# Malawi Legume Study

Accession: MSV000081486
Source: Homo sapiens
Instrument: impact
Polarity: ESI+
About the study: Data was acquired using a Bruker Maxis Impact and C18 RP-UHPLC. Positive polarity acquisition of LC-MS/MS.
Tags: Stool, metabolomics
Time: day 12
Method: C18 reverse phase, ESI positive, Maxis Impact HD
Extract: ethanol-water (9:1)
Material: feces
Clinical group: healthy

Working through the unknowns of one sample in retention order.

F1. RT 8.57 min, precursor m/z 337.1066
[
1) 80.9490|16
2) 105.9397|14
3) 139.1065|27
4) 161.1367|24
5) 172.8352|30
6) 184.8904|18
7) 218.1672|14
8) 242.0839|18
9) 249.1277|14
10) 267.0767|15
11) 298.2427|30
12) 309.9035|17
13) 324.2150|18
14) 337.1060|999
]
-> Tentative composition C18H18NaO5+. A better scan would help confirm this.

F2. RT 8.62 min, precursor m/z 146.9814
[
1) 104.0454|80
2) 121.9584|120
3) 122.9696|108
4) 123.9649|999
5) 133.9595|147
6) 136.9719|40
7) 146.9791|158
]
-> Likely inorganic or metal-containing ion.

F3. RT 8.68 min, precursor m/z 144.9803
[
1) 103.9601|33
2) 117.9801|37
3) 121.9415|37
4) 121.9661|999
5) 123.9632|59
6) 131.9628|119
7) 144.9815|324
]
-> Likely inorganic or metal-containing ion.

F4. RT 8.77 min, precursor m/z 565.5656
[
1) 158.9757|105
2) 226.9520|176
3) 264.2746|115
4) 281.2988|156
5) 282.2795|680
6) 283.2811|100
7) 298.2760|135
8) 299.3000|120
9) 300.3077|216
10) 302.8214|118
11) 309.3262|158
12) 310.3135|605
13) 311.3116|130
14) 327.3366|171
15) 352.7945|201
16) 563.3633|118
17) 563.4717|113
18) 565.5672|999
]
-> Tentative composition C36H73N2O2+.

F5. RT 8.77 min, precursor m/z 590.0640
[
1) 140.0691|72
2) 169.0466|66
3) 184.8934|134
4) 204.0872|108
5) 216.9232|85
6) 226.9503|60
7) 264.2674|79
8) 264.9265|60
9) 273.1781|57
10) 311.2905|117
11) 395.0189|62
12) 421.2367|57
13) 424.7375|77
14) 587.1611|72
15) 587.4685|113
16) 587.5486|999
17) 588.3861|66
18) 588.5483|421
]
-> Likely inorganic or metal-containing ion. A better scan would help confirm this.

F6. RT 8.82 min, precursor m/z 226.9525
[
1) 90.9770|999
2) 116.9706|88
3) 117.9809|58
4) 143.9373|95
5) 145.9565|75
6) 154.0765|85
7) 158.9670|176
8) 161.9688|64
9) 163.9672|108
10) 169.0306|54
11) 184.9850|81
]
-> Likely inorganic or metal-containing ion.

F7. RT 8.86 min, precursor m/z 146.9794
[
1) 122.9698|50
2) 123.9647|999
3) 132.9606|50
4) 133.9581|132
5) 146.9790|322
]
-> Likely inorganic or metal-containing ion.

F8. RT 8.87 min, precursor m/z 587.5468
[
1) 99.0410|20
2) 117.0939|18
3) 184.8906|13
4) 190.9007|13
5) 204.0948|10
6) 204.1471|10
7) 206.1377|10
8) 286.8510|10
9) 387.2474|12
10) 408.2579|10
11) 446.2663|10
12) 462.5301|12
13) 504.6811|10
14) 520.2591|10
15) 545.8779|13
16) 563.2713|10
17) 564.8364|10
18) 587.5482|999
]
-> Tentative composition C36H72N2NaO2+. This ion alone may not settle the call.

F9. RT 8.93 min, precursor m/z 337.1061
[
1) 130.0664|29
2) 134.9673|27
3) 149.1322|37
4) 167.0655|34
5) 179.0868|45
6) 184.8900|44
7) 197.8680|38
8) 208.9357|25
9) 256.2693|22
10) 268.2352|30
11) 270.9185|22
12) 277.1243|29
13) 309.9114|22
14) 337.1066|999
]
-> Tentative composition C18H18NaO5+. A better scan would help confirm this.

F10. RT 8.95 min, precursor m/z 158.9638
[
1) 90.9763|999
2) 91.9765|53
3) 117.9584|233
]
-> Probably not a sample metabolite as such: salt cluster ion, C2H2O4Na3+. A better scan would help confirm this.

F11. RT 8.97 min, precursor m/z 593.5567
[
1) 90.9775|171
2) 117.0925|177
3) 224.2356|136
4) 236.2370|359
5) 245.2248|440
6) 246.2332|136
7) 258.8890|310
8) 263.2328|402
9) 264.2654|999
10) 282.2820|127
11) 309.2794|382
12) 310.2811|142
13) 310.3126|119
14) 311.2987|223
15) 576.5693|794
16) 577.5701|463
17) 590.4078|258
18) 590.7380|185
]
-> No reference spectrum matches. No confident formula.

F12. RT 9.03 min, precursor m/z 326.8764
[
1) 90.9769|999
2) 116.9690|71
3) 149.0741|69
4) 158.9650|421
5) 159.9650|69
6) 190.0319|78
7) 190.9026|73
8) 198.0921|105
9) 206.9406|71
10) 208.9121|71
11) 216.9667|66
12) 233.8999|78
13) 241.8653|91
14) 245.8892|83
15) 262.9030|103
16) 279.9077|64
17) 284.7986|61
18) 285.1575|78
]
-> Likely inorganic or metal-containing ion. A better scan would help confirm this.

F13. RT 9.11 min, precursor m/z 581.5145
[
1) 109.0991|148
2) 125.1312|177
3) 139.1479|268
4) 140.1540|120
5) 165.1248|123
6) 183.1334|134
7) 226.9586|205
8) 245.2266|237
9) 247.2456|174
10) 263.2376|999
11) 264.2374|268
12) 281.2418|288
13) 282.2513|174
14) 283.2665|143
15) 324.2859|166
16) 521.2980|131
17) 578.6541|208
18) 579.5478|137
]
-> Tentative composition C36H69O5+. Much of the strong signal is not assigned to this ion.

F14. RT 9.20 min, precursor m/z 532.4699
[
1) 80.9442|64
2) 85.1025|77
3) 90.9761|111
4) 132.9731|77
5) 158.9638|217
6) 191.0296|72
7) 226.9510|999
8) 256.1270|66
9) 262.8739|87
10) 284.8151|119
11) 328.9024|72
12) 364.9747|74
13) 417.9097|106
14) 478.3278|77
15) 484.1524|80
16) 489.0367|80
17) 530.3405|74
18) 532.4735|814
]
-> Ion formula C32H63NNaO3+; adduct and structure open. This ion alone may not settle the call.

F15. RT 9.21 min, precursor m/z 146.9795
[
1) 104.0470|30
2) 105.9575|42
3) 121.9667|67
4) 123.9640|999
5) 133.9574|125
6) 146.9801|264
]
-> Likely inorganic or metal-containing ion.

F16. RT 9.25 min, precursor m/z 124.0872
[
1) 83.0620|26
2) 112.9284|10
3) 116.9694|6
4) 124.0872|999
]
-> Tentative composition C6H10N3+. A better scan would help confirm this.

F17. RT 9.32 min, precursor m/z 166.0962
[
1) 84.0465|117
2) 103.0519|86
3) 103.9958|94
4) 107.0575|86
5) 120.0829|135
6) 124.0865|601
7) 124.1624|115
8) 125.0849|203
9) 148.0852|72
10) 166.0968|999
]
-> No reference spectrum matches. No confident formula. Precursor loses H2O to 148.0852, C2H2O to 124.0865.

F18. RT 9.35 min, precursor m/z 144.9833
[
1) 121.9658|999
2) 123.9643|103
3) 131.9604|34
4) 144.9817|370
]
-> Tentative composition C5H2N2NaS+. A better scan would help confirm this. Much of the strong signal is not assigned to this ion.

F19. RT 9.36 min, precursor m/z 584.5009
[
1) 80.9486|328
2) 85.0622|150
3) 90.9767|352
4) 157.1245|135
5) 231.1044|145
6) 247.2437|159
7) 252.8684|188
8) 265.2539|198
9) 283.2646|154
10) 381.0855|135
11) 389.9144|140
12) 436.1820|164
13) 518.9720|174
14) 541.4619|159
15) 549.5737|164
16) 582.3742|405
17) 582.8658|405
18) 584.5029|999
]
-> Tentative composition C36H67NNaO3+. This ion alone may not settle the call. Much of the strong signal is not assigned to this ion.

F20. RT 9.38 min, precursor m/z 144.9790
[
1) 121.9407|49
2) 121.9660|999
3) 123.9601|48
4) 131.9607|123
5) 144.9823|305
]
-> Likely inorganic or metal-containing ion.

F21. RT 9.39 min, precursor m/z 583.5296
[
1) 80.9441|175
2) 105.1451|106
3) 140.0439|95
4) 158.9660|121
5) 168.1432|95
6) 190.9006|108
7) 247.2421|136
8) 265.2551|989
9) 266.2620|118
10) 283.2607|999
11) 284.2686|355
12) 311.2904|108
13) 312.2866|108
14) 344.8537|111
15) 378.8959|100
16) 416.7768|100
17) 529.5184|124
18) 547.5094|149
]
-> Ion formula C36H71O5+; adduct and structure open. A better scan would help confirm this.

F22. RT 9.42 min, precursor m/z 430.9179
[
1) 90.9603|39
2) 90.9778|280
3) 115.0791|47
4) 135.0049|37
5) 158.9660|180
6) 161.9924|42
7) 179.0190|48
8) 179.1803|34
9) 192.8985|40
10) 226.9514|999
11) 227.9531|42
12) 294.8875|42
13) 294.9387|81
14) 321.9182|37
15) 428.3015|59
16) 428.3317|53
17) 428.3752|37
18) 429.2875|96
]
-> Likely inorganic or metal-containing ion.

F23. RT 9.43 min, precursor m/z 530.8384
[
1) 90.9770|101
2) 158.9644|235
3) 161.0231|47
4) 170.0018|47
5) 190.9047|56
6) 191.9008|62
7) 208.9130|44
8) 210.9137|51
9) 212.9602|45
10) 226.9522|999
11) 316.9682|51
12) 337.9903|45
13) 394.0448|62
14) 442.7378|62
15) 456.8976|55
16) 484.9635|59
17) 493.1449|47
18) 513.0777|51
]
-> Likely inorganic or metal-containing ion. A better scan would help confirm this.

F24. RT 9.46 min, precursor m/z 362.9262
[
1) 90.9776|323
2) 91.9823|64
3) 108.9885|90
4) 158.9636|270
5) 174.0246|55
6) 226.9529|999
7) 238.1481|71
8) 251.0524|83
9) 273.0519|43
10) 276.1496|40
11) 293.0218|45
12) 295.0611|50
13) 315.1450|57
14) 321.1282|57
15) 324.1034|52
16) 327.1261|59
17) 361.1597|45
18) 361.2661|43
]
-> Likely inorganic or metal-containing ion.

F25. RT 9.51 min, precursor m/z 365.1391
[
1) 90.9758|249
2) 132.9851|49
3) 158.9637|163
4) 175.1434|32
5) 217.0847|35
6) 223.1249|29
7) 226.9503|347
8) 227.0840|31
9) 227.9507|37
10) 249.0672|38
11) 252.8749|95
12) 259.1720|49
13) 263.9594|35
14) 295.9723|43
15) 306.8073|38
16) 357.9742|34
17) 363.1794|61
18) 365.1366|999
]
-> Tentative composition C20H22NaO5+. A better scan would help confirm this.
